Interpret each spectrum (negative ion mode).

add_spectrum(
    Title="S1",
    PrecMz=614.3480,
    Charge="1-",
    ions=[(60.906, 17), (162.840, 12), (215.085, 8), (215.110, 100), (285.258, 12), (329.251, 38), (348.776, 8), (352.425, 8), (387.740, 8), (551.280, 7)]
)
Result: Tentative composition C31H53NO9P-. Eluted at 156 s.

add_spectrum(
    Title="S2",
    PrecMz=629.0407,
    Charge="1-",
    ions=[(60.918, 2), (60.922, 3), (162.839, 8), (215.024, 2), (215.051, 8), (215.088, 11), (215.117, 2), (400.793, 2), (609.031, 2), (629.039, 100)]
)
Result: Reads as inorganic or metal-containing ion. A better scan would help confirm this. Estimated probability 0.78. Eluted at 163 s.

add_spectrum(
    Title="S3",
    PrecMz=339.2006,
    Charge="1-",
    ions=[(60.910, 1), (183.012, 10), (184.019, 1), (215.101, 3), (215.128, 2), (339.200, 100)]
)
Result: Likely formula C19H32O3S ([M-H]-, ion C19H31O3S-). A better scan would help confirm this. Estimated probability 0.83. Eluted at 167 s.
Fragment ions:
183.012 C8H7O3S-
339.200 precursor
Ranked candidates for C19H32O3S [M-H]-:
0.31 4-tridecylbenzenesulfonic acid, CCCCCCCCCCCCCc1ccc(S(=O)(=O)O)cc1
0.69 none of these

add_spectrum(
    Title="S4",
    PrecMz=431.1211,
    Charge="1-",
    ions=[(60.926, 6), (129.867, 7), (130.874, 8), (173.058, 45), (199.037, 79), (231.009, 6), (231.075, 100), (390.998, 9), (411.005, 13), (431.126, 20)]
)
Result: Low-mass fragments fit 173.058 C6H9N2O4-. Ranked ion formulas (unconfirmed): C19H19N4O8- (57% of fragment height). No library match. Eluted at 170 s.

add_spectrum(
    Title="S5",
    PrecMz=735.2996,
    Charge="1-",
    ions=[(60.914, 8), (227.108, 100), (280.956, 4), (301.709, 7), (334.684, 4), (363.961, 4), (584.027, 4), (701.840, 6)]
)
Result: Ranked ion formulas (unconfirmed): C36H51N2O10S2- (50% of fragment height). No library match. Eluted at 172 s.

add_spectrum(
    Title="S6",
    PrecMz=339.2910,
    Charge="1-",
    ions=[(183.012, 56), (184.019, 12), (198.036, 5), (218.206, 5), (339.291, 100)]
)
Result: Tentative composition C21H39O3-. A better scan would help confirm this. The spectrum may be mixed. Eluted at 175 s.

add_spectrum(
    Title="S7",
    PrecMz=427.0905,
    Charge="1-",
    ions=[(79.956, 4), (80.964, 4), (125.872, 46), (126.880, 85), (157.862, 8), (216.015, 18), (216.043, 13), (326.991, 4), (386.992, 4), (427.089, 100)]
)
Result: Reads as inorganic or metal-containing ion. Estimated probability 0.80. Eluted at 178 s.

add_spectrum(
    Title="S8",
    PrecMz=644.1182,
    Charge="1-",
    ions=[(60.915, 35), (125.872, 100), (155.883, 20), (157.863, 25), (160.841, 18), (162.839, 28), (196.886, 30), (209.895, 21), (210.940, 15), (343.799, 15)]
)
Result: Reads as inorganic or metal-containing ion. Estimated probability 0.65. Eluted at 179 s.

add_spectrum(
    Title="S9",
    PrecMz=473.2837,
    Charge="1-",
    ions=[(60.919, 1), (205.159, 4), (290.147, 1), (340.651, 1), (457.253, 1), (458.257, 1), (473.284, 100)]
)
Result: Likely formula C28H43O4P ([M-H]-, ion C28H42O4P-). Eluted at 190 s.

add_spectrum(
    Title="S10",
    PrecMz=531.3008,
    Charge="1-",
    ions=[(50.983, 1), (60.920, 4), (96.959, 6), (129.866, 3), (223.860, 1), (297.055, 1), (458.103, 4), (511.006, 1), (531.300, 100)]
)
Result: Tentative composition C27H47O8S-. A better scan would help confirm this. Eluted at 191 s.

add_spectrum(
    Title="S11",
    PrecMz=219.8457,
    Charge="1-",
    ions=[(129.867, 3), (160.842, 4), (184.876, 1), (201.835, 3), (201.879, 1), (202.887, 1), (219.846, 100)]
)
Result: Reads as inorganic or metal-containing ion. Estimated probability 0.80. Eluted at 194 s.

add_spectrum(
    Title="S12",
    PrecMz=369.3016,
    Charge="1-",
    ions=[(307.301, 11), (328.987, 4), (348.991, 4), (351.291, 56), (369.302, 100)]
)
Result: Precursor loses H2O to 351.291. Ranked ion formulas (unconfirmed): C22H41O4- (50% of fragment height). The first would be C22H42O4 as [M-H]-. If C22H41O4-: peaks explained: 351.291 C22H39O3-, 307.301 C21H39O-. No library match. Eluted at 201 s.

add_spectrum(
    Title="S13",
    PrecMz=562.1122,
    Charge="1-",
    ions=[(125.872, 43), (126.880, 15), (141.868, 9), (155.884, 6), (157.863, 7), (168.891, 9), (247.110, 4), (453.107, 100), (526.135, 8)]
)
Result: Reads as inorganic or metal-containing ion. Estimated probability 0.80. Eluted at 202 s.

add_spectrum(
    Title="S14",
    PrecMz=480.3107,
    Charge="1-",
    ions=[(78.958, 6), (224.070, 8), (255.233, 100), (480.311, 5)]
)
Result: Likely formula C23H48NO7P ([M-H]-, ion C23H47NO7P-). Likely class: Glycerophospholipids. Estimated probability 0.99. Eluted at 206 s.
Fragment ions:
224.070 C7H15NO5P-
255.233 C16H31O2-
480.311 precursor
Ranked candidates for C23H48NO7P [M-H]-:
0.30 CCCCCCCCCCCCCCCC(=O)OCC(O)COP(=O)(O)OCCN(C)C
0.70 none of these

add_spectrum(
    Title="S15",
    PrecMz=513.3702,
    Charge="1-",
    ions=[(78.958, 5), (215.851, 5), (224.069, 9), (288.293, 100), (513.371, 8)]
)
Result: Ranked ion formulas (unconfirmed): C23H53N4O6S- (79% of fragment height). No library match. Eluted at 211 s.

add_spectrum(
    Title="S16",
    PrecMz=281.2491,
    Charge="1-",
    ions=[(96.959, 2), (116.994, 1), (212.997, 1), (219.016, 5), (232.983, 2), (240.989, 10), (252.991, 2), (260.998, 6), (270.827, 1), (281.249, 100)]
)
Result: Tentative composition C18H33O2-. Eluted at 213 s.

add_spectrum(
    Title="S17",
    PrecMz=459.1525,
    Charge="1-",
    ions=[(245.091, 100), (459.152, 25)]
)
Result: Ranked ion formulas (unconfirmed): C21H23N4O8- (58% of fragment height). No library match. Eluted at 214 s.

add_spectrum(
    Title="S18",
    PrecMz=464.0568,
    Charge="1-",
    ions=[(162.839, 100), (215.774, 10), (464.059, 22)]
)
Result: Reads as inorganic or metal-containing ion. Estimated probability 0.80. Eluted at 217 s.

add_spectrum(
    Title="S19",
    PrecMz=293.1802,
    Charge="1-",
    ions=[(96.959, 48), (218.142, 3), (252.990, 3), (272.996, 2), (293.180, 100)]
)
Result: Likely formula C14H30O4S ([M-H]-, ion C14H29O4S-). Eluted at 220 s.

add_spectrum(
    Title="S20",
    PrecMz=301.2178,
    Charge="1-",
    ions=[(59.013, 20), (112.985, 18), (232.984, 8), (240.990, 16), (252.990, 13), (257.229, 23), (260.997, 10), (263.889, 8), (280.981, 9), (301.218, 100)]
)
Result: A weak lead: FA 20:5, C20H30O2, [M-H]-. Eluted at 221 s.

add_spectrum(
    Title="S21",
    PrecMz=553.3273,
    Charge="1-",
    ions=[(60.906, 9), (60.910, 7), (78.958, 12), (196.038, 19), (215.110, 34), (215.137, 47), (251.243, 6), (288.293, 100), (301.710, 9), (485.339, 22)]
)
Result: Ranked ion formulas (unconfirmed): C24H49N4O8S- (63% of fragment height). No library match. Eluted at 224 s.

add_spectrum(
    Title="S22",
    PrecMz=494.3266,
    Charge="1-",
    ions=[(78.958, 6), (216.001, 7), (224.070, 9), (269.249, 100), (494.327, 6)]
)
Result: Likely formula C24H50NO7P ([M-H]-, ion C24H49NO7P-). Estimated probability 0.90. Eluted at 225 s.
Fragment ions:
224.070 C7H15NO5P-
269.249 C17H33O2-
494.327 precursor

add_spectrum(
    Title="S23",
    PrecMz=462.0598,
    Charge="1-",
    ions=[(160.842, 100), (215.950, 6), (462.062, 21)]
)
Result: Reads as inorganic or metal-containing ion. Estimated probability 0.80. Eluted at 228 s.

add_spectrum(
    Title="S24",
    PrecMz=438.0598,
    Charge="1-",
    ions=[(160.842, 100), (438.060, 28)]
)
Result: Reads as inorganic or metal-containing ion. A better scan would help confirm this. Estimated probability 0.78. Eluted at 239 s.

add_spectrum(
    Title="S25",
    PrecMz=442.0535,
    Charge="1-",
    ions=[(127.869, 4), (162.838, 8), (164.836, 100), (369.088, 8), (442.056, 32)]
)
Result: Reads as inorganic or metal-containing ion. Estimated probability 0.80. Eluted at 242 s.

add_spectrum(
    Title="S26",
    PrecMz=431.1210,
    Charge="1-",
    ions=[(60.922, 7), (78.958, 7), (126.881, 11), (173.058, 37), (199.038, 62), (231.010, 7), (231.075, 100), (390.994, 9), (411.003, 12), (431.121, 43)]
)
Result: Low-mass fragments fit 173.058 C6H9N2O4-. Ranked ion formulas (unconfirmed): C19H19N4O8- (55% of fragment height). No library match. Eluted at 248 s.

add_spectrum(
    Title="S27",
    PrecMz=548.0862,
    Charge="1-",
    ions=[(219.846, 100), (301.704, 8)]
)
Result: Reads as inorganic or metal-containing ion. Estimated probability 0.65. Eluted at 248 s.

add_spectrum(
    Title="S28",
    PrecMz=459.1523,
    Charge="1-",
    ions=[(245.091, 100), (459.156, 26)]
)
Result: Ranked ion formulas (unconfirmed): C21H23N4O8- (49% of fragment height). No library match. Eluted at 249 s.

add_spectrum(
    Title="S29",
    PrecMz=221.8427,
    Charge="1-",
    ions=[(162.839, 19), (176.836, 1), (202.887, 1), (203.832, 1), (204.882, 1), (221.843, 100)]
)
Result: Reads as inorganic or metal-containing ion. Estimated probability 0.80. Eluted at 254 s.

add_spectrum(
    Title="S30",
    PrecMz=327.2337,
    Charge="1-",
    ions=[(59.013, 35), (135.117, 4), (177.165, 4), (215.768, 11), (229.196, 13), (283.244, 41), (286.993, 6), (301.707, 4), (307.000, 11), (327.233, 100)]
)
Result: The ion is C22H31O2-. A better scan would help confirm this. Eluted at 257 s.

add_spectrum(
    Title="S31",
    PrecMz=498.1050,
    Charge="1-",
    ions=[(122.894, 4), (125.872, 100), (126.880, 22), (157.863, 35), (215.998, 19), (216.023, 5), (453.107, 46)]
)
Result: Reads as inorganic or metal-containing ion. Estimated probability 0.80. Eluted at 260 s.

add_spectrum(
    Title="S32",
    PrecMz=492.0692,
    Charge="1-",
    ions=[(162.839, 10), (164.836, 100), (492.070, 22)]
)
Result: Reads as inorganic or metal-containing ion. Estimated probability 0.80. Eluted at 261 s.

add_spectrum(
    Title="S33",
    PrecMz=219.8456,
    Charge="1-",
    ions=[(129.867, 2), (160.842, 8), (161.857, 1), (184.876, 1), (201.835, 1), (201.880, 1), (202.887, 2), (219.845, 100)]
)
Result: Reads as inorganic or metal-containing ion. Estimated probability 0.80. Eluted at 265 s.

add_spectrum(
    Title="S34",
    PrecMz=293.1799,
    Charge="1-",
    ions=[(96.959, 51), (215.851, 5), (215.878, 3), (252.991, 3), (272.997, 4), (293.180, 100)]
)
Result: Likely formula C14H30O4S ([M-H]-, ion C14H29O4S-). Eluted at 265 s.

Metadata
Organism or sample type: Danio rerio
Mass spectrometer: Thermo Q Exactive HF-X Orbitrap
This injection: method: reversed phase C18, positive/negative switching, lipidomics; genotype: wild type; material: muscle; time: 4 weeks; chromatography: Reversed phase; ACQUITY UPLC BEH C18 (100 x 2.1mm,1.7um)
Title: Lipidomics of Tango2 Deficient and Wildtype Zebrafish Muscle Tissue
